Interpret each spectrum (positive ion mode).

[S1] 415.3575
{151.0751, 1000} C9H11O2+; {191.1061, 347} C12H15O2+; {177.0911, 110} C11H13O2+; {205.1221, 93} C13H17O2+; {152.0789, 87}; {123.0804, 63} C8H11O+; {192.1099, 35}; {165.0897, 25}; {176.0816, 24}; {163.1126, 23}; {273.2231, 23}; {135.0809, 17}; {95.0844, 17}; {255.2101, 14}; {206.1258, 12}; {173.0957, 12}; {145.0993, 11}; {161.1320, 10}.
Interpretation: C28H47O2+; most likely C28H46O2 as [M+H]+. No structure assigned. Likely class: Prenol lipids. Confidence 0.70. Elutes at 751 s.
Ranked candidates for C28H46O2 [M+H]+: 0.25 CC(C)=CCCC(C)CCCC(C)CCCC1(C)CCc2cc(O)c(C)c(C)c2O1; 0.13 CC(C)=CCCC(C)CCCC(C)CCCC1(C)CCc2c(C)c(O)cc(C)c2O1; 0.62 not listed

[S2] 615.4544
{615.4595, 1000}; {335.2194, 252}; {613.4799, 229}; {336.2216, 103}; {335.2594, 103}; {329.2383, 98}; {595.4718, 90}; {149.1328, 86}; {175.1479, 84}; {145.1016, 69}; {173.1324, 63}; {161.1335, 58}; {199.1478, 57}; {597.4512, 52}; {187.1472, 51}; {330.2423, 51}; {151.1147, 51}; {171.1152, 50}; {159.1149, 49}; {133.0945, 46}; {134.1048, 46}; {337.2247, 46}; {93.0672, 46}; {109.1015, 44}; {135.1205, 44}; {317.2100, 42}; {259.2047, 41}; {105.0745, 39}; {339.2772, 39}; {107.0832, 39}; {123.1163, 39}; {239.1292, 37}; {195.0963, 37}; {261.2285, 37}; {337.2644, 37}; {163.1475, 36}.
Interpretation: Small ions: 173.1324 C13H17+, 163.1475 C12H19+, 149.1328 C11H17+, 145.1016 C11H13+, 123.1163 C9H15+, 109.1015 C8H13+. Elutes at 779 s.

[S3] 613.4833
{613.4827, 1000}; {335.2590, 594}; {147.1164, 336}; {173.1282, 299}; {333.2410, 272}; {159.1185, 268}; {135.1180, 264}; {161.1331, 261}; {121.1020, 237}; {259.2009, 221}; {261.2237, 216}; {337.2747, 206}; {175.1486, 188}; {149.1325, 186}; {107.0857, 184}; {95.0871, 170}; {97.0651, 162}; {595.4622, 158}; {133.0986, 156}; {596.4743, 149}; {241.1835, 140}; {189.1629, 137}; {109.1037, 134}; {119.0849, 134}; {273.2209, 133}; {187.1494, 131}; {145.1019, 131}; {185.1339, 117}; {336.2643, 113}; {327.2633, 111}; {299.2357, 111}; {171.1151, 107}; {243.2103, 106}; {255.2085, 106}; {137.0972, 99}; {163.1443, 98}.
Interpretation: C39H65O5+; most likely C39H64O5 as [M+H]+. No structure assigned. Elutes at 769 s.

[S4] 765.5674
{355.2620, 1000} C24H35O2+; {357.2774, 613} C24H37O2+; {309.2566, 303} C23H33+; {356.2656, 281}; {729.5452, 266} C48H73O5+ (loss of 2 H2O); {337.2510, 236} C24H33O+; {373.2728, 205} C24H37O3+; {358.2796, 135}; {184.0738, 130} C9H12O4+•; {730.5519, 117} C48H74O5+•; {310.2603, 95}; {245.1540, 87} C16H21O2+; {374.2746, 86}; {339.2636, 71}; {247.1742, 54}; {185.0788, 47}; {338.2527, 41}; {261.1853, 33}; {227.1430, 33}; {215.1785, 32}; {163.1451, 30}; {311.2646, 29}; {321.2560, 28}; {319.2379, 28}; {161.1304, 26}; {201.1643, 25}; {221.1554, 25}; {186.0794, 25}; {147.1179, 23}; {175.1457, 23}; {195.1345, 23}; {249.1846, 23}; {229.1590, 22}; {213.1618, 20}; {121.1024, 20}; {199.1460, 20}.
Interpretation: Best ion formula, uncertain: C48H77O7+. Confidence 0.51. Elutes at 785 s.
Ranked candidates for C48H76O7 [M+H]+: 0.16 CC(CCC(=O)OC1CCC2(C)C(CCC3C2CC(O)C2(C)C(C(C)CCC(=O)O)CCC32)C1)C1CCC2C3CCC4CC(O)CCC4(C)C3CC(=O)C12C; 0.84 not listed

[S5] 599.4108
{221.1528, 1000} C14H21O2+; {165.0904, 620} C10H13O2+; {203.1423, 374} C14H19O+; {222.1564, 198}; {287.2007, 165} C19H27O2+; {340.2343, 159}; {197.1317, 137} C15H17+; {155.1065, 136} C9H15O2+; {163.1118, 135} C11H15O+; {157.1034, 130}; {181.1241, 118}; {365.2444, 116}; {207.1382, 114} C13H19O2+; {119.0850, 113} C9H11+; {352.2376, 111}; {133.1005, 110} C10H13+; {171.1151, 109}; {137.0957, 106} C9H13O+; {185.1347, 106}; {145.0995, 102}; {234.1608, 94}; {247.1668, 94}; {299.2000, 83} C20H27O2+; {113.0953, 82} C7H13O+; {147.0791, 81}; {193.1214, 81} C12H17O2+; {189.1270, 79} C13H17O+; {204.1479, 79}; {599.4056, 77} C40H55O4+ precursor; {269.1909, 76} C19H25O+; {187.1468, 75}; {151.0763, 75}; {209.1518, 73}; {135.0787, 72}; {247.1365, 72}; {325.2185, 70}.
Interpretation: Best ion formula, uncertain: C40H55O4+. Likely class: Prenol lipids. Confidence 0.76. Elutes at 790 s.

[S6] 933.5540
{933.5566, 1000} C46H81N2O17+ precursor; {313.2747, 115} C19H37O3+; {277.2106, 71}; {655.3256, 68} C28H51N2O15+; {681.3456, 58} C30H53N2O15+; {351.2449, 45}; {589.4830, 45} C37H65O5+; {335.2593, 43} C21H35O3+; {683.3740, 36} C34H55N2O12+; {682.3472, 34}; {314.2754, 34}; {339.2867, 32}.
Interpretation: Best ion formula, uncertain: C46H81N2O17+. Confidence 0.67. Elutes at 755 s.
Ranked candidates for C46H80N2O17 [M+H]+: 0.11 CCC1OC(=O)CC(O)C(C)C(OC2OC(C)C(OC3CC(C)(O)C(O)C(C)O3)C(N(C)C)C2O)C(CC(N)=O)CC(C)C(O)C=CC(C)=CC1COC1OC(C)C(O)C(OC)C1OC; 0.89 not listed

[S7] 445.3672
{165.0918, 1000} C10H13O2+; {205.1223, 184} C13H17O2+; {428.3625, 152}; {166.0956, 143}; {164.0830, 136} C10H12O2+•; {191.1040, 135}; {217.1209, 84}; {175.1105, 82}; {177.0908, 79} C11H13O2+; {203.1093, 68}; {165.0621, 66}; {204.1122, 62}; {137.0962, 59} C9H13O+; {429.3752, 51}; {105.0692, 47} C8H9+; {189.0848, 43}; {185.1371, 42}; {95.0879, 41}; {157.0995, 41}; {161.1024, 40}; {150.1040, 38}; {173.1319, 38}; {185.0935, 37}; {201.1245, 35}; {121.0415, 34}; {163.0929, 33}; {93.0624, 32}; {181.0836, 32}.
Interpretation: Best ion formula, uncertain: C29H49O3+. Likely class: Prenol lipids. Confidence 0.72. Elutes at 787 s.
Ranked candidates for C29H48O3 [M+H]+: 0.07 Cc1c(C)c2c(c(C)c1O)CC(=O)C(C)(CCCC(C)CCCC(C)CCCC(C)C)O2; 0.06 Cc1c(C)c2c(c(C)c1O)CCC(C)(CCCC(C)CCCC(C)CCCC1(C)CO1)O2 (in silico); 0.05 Cc1c(C)c2c(c(C)c1O)CCC(C)(CCCC(C)CCCC(C)CCCC(C)C=O)O2 (in silico); 0.82 not listed

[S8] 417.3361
{151.0753, 1000} C9H11O2+; {255.2113, 365} C19H27+; {273.2201, 230} C19H29O+; {161.1327, 192} C12H17+; {191.1063, 168} C12H15O2+; {147.1183, 91}; {152.0795, 88}; {123.0792, 75}; {256.2145, 67}; {173.1292, 61}; {159.1192, 61}; {192.1084, 45}; {274.2263, 44}; {177.0891, 42}; {145.1005, 34}; {205.1232, 34}; {95.0855, 30}; {119.0852, 28}; {163.1144, 26}; {135.0773, 26}; {162.1366, 22}; {162.0658, 21}; {213.1676, 21}; {121.1024, 20}; {149.1322, 19}; {105.0703, 18}; {133.1010, 18}; {174.1346, 17}; {135.1127, 16}; {109.1011, 16}; {179.1137, 13}; {206.1300, 13}; {123.1172, 12}; {176.0814, 12}; {148.1296, 11}; {199.1509, 11}.
Interpretation: Tentatively Tigogenin, CC1CCC2(OC1)OC1CC3C4CCC5CC(O)CCC5(C)C4CCC3(C)C1C2C or a related isomer (C27H44O3, [M+H]+). Likely class: Prenol lipids. A better scan would help confirm this. Confidence 0.68. Elutes at 757 s.
Ranked candidates for C27H44O3 [M+H]+: 0.34 Tigogenin, CC1CCC2(OC1)OC1CC3C4CCC5CC(O)CCC5(C)C4CCC3(C)C1C2C; 0.19 CC1CCC2(OC1)OC1CC3C4CCC5CCC(O)CC5(C)C4CCC3(C)C1C2C; 0.06 CC1CCC2(OC1)OC1CC3C4CCC5CCCCC5(C)C4CC(O)C3(C)C1C2C; 0.05 CC1=C(CCC(C)CO)OC2CC3C4CCC5CC(O)CCC5(C)C4CCC3(C)C12; 0.36 not listed

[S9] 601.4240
{221.1535, 1000} C14H21O2+; {165.0915, 523} C10H13O2+; {203.1429, 321} C14H19O+; {145.1019, 259} C11H13+; {181.1215, 187} C11H17O2+; {159.1150, 162}; {151.0735, 142}; {189.1287, 135}; {185.1303, 131}; {157.1038, 127}; {147.0800, 127} C10H11O+; {183.1167, 114} C14H15+; {161.1323, 114} C12H17+; {197.1345, 113}; {161.0952, 108} C11H13O+; {207.1339, 102}; {187.1452, 101}; {222.1571, 100}; {133.0995, 99}; {163.1119, 98} C11H15O+; {340.2380, 97}; {247.1672, 91}; {204.1499, 91}; {173.1342, 89}; {201.1236, 87}; {172.1228, 84}; {352.2318, 83}; {325.2101, 81}; {107.0857, 80} C8H11+; {312.2074, 79}; {301.2130, 79}; {171.1145, 78}; {166.0941, 77}; {274.1953, 76}; {117.0692, 75} C9H9+; {137.0963, 74} C9H13O+.
Interpretation: Best ion formula, uncertain: C40H57O4+. Confidence 0.79. Elutes at 770 s.

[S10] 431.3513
{151.0752, 1000} C9H11O2+; {149.0985, 446}; {191.1046, 167}; {152.0746, 74}; {165.0955, 68}; {186.0333, 68}; {190.0935, 60}; {191.0762, 55}; {232.1414, 53}; {231.1419, 52}; {164.0714, 51}; {221.1088, 49}; {150.1000, 48}; {189.0824, 46}; {159.0791, 44}; {157.0136, 44}; {431.3539, 41} C28H47O3+ precursor; {153.0762, 40}; {177.0946, 40}; {205.1217, 40}.
Interpretation: C28H47O3+; most likely C28H46O3 as [M+H]+. No structure assigned. Likely class: Prenol lipids. A better scan would help confirm this. Confidence 0.79. Elutes at 739 s.
Ranked candidates for C28H46O3 [M+H]+: 0.07 Cc1c(O)cc2c(c1C)OC(C)(C(=O)CCC(C)CCCC(C)CCCC(C)C)CC2 (in silico); 0.04 Cc1c(O)cc2c(c1C)OC(C)(CCCC(C)CCCC(C)CCCC(C)C)CC2=O; 0.89 not listed

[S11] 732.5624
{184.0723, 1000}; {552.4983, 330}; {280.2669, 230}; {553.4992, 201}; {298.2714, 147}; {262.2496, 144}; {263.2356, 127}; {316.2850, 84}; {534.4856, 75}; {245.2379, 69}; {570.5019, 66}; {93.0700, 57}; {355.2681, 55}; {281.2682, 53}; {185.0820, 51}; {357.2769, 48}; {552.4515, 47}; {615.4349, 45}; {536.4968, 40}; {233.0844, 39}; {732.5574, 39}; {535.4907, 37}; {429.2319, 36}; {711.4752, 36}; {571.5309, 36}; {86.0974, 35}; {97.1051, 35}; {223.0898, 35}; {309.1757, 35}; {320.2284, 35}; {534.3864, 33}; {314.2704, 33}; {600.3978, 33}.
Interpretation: Mass differences fit C6H12O6 to 552.4983. Small ions: 93.0700 C7H9+. Elutes at 764 s.

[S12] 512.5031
{256.2623, 1000} C16H34NO+; {283.2631, 759} C18H35O2+; {512.5032, 436} C32H66NO3+ precursor; {284.2650, 200}; {257.2698, 139}; {274.2740, 108} C16H36NO2+; {284.2925, 107}; {285.2633, 50}; {123.0447, 34}; {109.1022, 33}; {285.2972, 33}; {159.1130, 32}; {209.0750, 32}; {255.2316, 32}; {123.1213, 32}; {325.1625, 31}; {166.0934, 30}; {315.0094, 28}.
Interpretation: Ion formula C32H66NO3+; adduct and structure open. A better scan would help confirm this. Confidence 0.92. Elutes at 740 s.

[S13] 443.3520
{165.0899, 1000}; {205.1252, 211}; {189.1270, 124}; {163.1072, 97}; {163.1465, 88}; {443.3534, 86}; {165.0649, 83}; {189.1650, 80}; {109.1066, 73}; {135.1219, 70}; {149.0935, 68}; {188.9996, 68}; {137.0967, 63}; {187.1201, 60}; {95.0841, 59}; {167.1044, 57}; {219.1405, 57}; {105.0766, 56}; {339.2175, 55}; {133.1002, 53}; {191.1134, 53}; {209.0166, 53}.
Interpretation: Best ion formula, uncertain: C29H47O3+. Elutes at 742 s.

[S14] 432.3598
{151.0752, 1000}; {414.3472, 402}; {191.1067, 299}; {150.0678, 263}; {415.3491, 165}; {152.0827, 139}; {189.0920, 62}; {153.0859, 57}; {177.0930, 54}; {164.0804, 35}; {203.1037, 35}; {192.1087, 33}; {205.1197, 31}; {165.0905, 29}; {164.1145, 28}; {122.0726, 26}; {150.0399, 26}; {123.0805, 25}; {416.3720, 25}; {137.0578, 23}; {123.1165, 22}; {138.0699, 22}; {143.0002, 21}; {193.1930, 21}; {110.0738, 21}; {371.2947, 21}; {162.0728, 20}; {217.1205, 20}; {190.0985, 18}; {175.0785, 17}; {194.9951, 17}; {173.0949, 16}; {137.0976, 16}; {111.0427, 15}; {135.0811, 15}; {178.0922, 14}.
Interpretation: Candidate ion formulas, none certain: C26H46N3O2+ (score 0.11, explains 61%). Elutes at 750 s.

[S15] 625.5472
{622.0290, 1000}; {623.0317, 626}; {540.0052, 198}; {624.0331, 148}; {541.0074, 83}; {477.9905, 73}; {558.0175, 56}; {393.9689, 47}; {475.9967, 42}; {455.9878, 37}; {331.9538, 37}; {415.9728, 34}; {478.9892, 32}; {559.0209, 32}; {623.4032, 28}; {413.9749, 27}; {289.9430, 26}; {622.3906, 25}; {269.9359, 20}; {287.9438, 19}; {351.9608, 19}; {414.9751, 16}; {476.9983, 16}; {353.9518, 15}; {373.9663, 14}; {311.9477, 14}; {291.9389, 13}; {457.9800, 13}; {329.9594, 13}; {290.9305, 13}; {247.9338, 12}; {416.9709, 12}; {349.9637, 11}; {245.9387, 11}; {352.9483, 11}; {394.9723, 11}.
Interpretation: Ion formula C37H73N2O5+; adduct and structure open. Much of the strong signal is not assigned to this ion. Elutes at 759 s.

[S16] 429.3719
{165.0904, 1000} C10H13O2+; {166.0938, 144}; {137.0968, 118} C9H13O+; {205.1209, 65}; {109.1013, 51} C8H13+; {177.0894, 41}; {357.2787, 33}; {119.0867, 30}; {175.1078, 28}; {179.1035, 23}; {189.1684, 23}; {137.0625, 23}; {163.0118, 21}; {243.1366, 21}; {163.1053, 20}; {66.0146, 20}; {157.1044, 19}; {145.0967, 19}; {190.0936, 19}; {164.0445, 18}; {91.0610, 17}.
Interpretation: Best ion formula, uncertain: C29H49O2+. A better scan would help confirm this. Confidence 0.74. Elutes at 787 s.

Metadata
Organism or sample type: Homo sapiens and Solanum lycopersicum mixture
MS platform: maXis
Extract: 70/30 methanol/water, SPE Oasis HLB
Material: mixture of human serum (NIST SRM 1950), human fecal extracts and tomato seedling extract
Serum percent: 0
Title: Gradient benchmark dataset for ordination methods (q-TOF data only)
